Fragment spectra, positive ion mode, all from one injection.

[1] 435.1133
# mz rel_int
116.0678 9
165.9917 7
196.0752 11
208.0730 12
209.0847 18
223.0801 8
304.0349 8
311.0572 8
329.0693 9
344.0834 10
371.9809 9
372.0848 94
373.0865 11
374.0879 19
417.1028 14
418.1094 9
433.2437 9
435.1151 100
Mass differences fit H2O to 417.1028. tR 2.1 min.

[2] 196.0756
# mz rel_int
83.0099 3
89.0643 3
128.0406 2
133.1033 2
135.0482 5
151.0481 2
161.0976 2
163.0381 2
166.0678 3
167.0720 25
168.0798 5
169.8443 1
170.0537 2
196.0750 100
Ion C13H10NO+, likely [M+H]+ of C13H9NO; structure open. tR 2.0 min.
Ranked candidates: Acridone, O=c1c2ccccc2[nH]c2ccccc12 as [M+H]+ 0.20 | 2-methylindeno[2,1-c]pyridin-2-ium-9-one, C[n+]1ccc2c(c1)C(=O)c1ccccc1-2 as [M]+ 0.05 | 4H-carbazole-4-carbaldehyde, O=CC1C=CC=C2N=c3ccccc3=C21 as [M+H]+ 0.03 | none of these 0.72
Peak formulas, by exact mass: 167.0720 = C12H9N+• | 168.0798 = C12H10N+ (CO lost) | 196.0750 = precursor

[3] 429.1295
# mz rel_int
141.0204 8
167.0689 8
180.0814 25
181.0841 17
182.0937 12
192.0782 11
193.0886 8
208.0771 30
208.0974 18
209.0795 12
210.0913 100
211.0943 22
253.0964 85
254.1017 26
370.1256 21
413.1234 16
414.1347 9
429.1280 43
Best ion formula, uncertain: C21H21N2O8+. tR 2.3 min.
Peak formulas, by exact mass: 180.0814 = C13H10N+ | 182.0937 = C10H14O3+• | 192.0782 = C11H12O3+• | 208.0974 = C11H14NO3+ | 210.0913 = C14H12NO+ | 253.0964 = C15H13N2O2+ (C6H8O6 lost) | 429.1280 = precursor

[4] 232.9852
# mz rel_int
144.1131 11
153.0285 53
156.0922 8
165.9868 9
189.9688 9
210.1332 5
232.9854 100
Mass differences fit SO3 to 153.0285. tR 2.0 min.

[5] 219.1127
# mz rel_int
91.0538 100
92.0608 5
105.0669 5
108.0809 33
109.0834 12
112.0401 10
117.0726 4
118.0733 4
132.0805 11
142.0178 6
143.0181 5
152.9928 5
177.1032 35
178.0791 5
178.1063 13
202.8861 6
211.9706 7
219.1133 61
Best ion formula, uncertain: C12H15N2O2+. This ion alone may not settle the call. tR 2.4 min.
Peak formulas, by exact mass: 91.0538 = C7H7+ (C5H8N2O2 lost) | 108.0809 = C7H10N+ (C5H5NO2 lost) | 132.0805 = C9H10N+ (C3H5NO2 lost) | 219.1133 = precursor

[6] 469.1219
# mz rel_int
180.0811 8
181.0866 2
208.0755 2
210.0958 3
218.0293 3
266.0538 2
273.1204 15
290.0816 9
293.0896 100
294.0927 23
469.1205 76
Mass differences fit C6H8O6 to 293.0896. Formula candidates: C21H22N2NaO9+, score 0.32. tR 2.4 min.

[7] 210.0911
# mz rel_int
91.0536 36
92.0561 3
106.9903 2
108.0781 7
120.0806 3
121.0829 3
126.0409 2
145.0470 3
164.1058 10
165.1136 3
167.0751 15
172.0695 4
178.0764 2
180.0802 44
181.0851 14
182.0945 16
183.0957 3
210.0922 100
Ion C14H12NO+, likely [M+H]+ of C14H11NO; structure open. tR 2.4 min.
Peak formulas, by exact mass: 91.0536 = C7H7+ (C7H5NO lost) | 180.0802 = C13H10N+ (CH2O lost) | 210.0922 = precursor

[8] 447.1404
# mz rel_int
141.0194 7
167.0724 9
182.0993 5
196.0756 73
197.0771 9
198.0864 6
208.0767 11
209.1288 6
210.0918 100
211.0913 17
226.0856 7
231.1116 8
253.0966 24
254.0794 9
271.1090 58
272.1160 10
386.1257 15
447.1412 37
Ion C21H23N2O9+, likely [M+H]+ of C21H22N2O9; structure open. tR 2.1 min.
Ranked candidates for C21H22N2O9 [M+H]+: NC(=O)N1c2ccccc2C(O)C(OC2OC(C(=O)O)C(O)C(O)C2O)c2ccccc21 0.50 | none of these 0.50
Peak formulas, by exact mass: 196.0756 = C13H10NO+ | 209.1288 = C11H17N2O2+ | 210.0918 = C14H12NO+ | 211.0913 = C6H15N2O6+ | 226.0856 = C14H12NO2+ | 231.1116 = C13H15N2O2+ | 253.0966 = C15H13N2O2+ (C6H10O7 lost) | 272.1160 = C15H16N2O3+• | 447.1412 = precursor

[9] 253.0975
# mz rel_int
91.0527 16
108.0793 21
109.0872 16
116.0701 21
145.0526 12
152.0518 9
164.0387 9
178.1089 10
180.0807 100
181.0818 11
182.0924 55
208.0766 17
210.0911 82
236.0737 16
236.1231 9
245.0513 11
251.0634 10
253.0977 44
Ion C15H13N2O2+, likely [M+H]+ of C15H12N2O2; structure open. tR 2.5 min.
Ranked candidates for C15H12N2O2 [M+H]+: Oxcarbazepine, NC(=O)N1c2ccccc2CC(=O)c2ccccc21 0.36 | Carbamazepine-10,11-epoxide, NC(=O)N1c2ccccc2C2OC2c2ccccc21 0.10 | 2-Hydroxycarbamazepine, NC(=O)N1c2ccccc2C=Cc2cc(O)ccc21 0.06 | 9-formyl-9H-acridine-10-carboxamide, NC(=O)N1c2ccccc2C(C=O)c2ccccc21 0.05 | 3-Hydroxycarbamazepine, NC(=O)N1c2ccccc2C=Cc2ccc(O)cc21 0.04 | none of these 0.39
Peak formulas, by exact mass: 145.0526 = C9H7NO+• | 180.0807 = C13H10N+ (C2H3NO2 lost) | 210.0911 = C14H12NO+ (HNCO lost) | 253.0977 = precursor

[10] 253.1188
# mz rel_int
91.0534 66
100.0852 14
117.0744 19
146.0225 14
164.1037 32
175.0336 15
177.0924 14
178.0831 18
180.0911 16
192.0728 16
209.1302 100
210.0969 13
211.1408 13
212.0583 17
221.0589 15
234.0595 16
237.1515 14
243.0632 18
Best ion formula, uncertain: C12H17N2O4+. tR 2.1 min.

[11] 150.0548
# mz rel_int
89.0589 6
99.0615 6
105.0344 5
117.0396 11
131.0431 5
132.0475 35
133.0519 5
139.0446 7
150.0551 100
Best ion formula, uncertain: C8H8NO2+. May be an in-source fragment. tR 2.3 min.

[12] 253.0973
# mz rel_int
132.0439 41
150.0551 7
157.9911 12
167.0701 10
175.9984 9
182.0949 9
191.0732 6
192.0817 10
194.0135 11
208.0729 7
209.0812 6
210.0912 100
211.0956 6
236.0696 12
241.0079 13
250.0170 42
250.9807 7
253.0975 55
Mass differences fit NH3 to 236.0696, HNCO to 210.0912. tR 2.2 min.

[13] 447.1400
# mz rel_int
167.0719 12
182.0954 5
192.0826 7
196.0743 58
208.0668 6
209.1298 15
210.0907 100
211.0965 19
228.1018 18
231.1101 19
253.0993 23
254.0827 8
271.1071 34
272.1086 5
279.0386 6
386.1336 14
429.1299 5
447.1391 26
Ion C21H23N2O9+, likely [M+H]+ of C21H22N2O9; structure open. tR 2.0 min.
Ranked candidates for C21H22N2O9 [M+H]+: NC(=O)N1c2ccccc2C(O)C(OC2OC(C(=O)O)C(O)C(O)C2O)c2ccccc21 0.50 | none of these 0.50
Peak formulas, by exact mass: 167.0719 = C12H9N+• | 182.0954 = C13H12N+ | 210.0907 = C14H12NO+ | 228.1018 = C14H14NO2+ | 271.1071 = C15H15N2O3+ (C6H8O6 lost) | 429.1299 = C21H21N2O8+ (H2O lost) | 447.1391 = precursor

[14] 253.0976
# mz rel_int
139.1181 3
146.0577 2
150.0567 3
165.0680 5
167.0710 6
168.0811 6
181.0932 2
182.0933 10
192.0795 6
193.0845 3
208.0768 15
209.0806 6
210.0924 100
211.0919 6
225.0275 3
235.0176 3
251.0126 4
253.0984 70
Mass differences fit HNCO to 210.0924, CH3NO to 208.0768. By mass alone: 168.0811 C12H10N+. tR 2.2 min.

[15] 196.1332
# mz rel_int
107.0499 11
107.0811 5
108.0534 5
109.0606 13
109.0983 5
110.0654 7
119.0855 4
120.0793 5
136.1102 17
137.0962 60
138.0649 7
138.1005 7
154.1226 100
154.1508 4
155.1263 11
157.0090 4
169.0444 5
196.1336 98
The ion is C11H18NO2+. This scan alone may not settle the call. tR 2.5 min.
Peak formulas, by exact mass: 107.0499 = C7H7O+ (C4H11NO lost) | 119.0855 = C9H11+ (C2H7NO2 lost) | 137.0962 = C9H13O+ (C2H5NO lost) | 154.1226 = C9H16NO+ (C2H2O lost) | 196.1336 = precursor

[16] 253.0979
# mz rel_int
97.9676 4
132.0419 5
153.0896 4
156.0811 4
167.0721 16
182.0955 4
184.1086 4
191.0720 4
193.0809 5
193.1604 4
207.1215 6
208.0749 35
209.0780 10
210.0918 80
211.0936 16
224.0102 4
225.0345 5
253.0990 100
Mass differences fit HNCO to 210.0918. Formula candidates: C15H13N2O2+, score 0.55. The first would be C15H12N2O2 as [M+H]+. If C15H13N2O2+: fragments: 210.0918 C14H12NO+, 208.0749 C14H10NO+, 182.0955 C13H12N+, 156.0811 C11H10N+. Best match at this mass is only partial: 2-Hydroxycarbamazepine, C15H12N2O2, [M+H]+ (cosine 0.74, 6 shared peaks). tR 2.1 min.

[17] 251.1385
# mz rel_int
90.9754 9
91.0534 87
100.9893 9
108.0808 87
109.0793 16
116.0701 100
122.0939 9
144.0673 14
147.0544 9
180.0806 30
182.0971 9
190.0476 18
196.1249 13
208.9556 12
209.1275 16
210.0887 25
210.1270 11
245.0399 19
[M+H]+ of C13H18N2O3; a weak lead is Lacosamide, COCC(NC(C)=O)C(=O)NCc1ccccc1 or something close to it. This scan alone may not settle the call. tR 2.5 min.
Ranked candidates for C13H18N2O3 [M+H]+: Lacosamide, COCC(NC(C)=O)C(=O)NCc1ccccc1 0.35 | none of these 0.65
Peak formulas, by exact mass: 91.0534 = C7H7+ (C6H12N2O3 lost) | 108.0808 = C7H10N+ (C6H9NO3 lost) | 116.0701 = C5H10NO2+ (C8H9NO lost) | 144.0673 = C9H8N2+• | 147.0544 = C8H7N2O+ (C5H12O2 lost) | 180.0806 = C13H10N+ (H9NO3 lost) | 209.1275 = C11H17N2O2+ (C2H2O lost)

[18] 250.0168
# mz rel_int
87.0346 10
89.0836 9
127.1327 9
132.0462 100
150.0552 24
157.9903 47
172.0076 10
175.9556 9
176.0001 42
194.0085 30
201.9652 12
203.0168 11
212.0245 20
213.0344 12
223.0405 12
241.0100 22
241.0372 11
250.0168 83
No annotation. tR 2.3 min.

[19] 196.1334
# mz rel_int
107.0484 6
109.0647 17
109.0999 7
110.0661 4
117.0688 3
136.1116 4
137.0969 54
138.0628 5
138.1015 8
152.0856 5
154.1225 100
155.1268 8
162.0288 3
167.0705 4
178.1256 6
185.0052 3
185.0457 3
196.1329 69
The ion is C11H18NO2+. This scan alone may not settle the call. tR 2.5 min.
Peak formulas, by exact mass: 107.0484 = C7H7O+ (C4H11NO lost) | 109.0647 = C7H9O+ (C4H9NO lost) | 154.1225 = C9H16NO+ (C2H2O lost) | 196.1329 = precursor

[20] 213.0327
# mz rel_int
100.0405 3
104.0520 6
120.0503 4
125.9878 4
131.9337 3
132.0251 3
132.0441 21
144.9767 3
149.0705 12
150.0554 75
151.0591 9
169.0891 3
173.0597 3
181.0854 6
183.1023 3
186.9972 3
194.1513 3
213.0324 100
[M+H]+ of C8H8N2O3S; best candidate, uncertain: Zonisamide, NS(=O)(=O)Cc1noc2ccccc12. This scan alone may not settle the call. tR 2.2 min.
Ranked candidates for C8H8N2O3S [M+H]+: Zonisamide, NS(=O)(=O)Cc1noc2ccccc12 0.52 | none of these 0.48
Peak formulas, by exact mass: 132.0441 = C8H6NO+ (H3NO2S lost) | 149.0705 = C8H9N2O+ (O2S lost) | 150.0554 = C8H8NO2+ (HNOS lost) | 213.0324 = precursor

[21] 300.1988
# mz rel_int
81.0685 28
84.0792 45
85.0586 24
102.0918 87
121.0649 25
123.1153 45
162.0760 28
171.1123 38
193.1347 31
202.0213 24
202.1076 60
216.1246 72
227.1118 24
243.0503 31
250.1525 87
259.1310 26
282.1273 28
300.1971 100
By mass alone: 102.0918 C5H12NO+. tR 2.1 min.

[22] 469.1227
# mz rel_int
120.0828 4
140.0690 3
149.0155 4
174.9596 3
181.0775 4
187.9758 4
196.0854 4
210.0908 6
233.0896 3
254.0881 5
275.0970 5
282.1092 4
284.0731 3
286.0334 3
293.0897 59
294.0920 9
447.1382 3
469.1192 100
Ion C21H22N2NaO9+, likely [M+Na]+ of C21H22N2O9; structure open. This ion alone may not settle the call. tR 2.1 min.
Peak formulas, by exact mass: 210.0908 = C14H12NO+ | 233.0896 = C10H14N2NaO3+ | 282.1092 = C15H17NNaO3+ (C6H5NO6 lost) | 284.0731 = C10H15NNaO7+ (C11H7NO2 lost) | 286.0334 = C14H8NO6+ (C7H14NNaO3 lost) | 293.0897 = C15H14N2NaO3+ (C6H8O6 lost) | 469.1192 = precursor

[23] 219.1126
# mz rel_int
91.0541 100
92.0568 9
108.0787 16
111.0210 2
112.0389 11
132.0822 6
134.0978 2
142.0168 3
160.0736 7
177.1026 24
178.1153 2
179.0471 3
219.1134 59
Best ion formula, uncertain: C12H15N2O2+. This ion alone may not settle the call. tR 2.4 min.
Peak formulas, by exact mass: 91.0541 = C7H7+ (C5H8N2O2 lost) | 112.0389 = C5H6NO2+ (C7H9N lost) | 177.1026 = C10H13N2O+ (C2H2O lost) | 219.1134 = precursor

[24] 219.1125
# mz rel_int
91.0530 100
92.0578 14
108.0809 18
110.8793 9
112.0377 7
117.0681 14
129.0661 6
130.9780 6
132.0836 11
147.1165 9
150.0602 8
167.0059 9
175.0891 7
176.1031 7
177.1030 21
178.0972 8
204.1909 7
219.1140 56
By mass alone: 147.1165 C11H15+, 129.0661 C5H9N2O2+, 108.0809 C7H10N+. tR 2.4 min.

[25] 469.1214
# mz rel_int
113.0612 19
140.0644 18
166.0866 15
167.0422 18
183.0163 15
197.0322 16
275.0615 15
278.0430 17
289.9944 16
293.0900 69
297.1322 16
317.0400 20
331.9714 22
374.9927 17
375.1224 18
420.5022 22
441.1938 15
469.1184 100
Ion C21H22N2NaO9+, likely [M+Na]+ of C21H22N2O9; structure open. This ion alone may not settle the call. tR 2.1 min.
Peak formulas, by exact mass: 166.0866 = C9H12NO2+ | 167.0422 = C5H8N2NaO3+ | 197.0322 = C9H6N2NaO2+ | 278.0430 = C14H9NNaO4+ (C7H13NO5 lost) | 293.0900 = C15H14N2NaO3+ (C6H8O6 lost) | 317.0400 = C14H9N2O7+ (C7H13NaO2 lost) | 469.1184 = precursor

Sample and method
Organism: Homo sapiens
Acquired on: maXis 4G
Preparation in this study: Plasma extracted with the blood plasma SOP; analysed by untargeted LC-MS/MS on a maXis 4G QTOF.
Material: blood plasma
Clinical group: liver cirrhosis
Project: Nobel twin study blood plasma
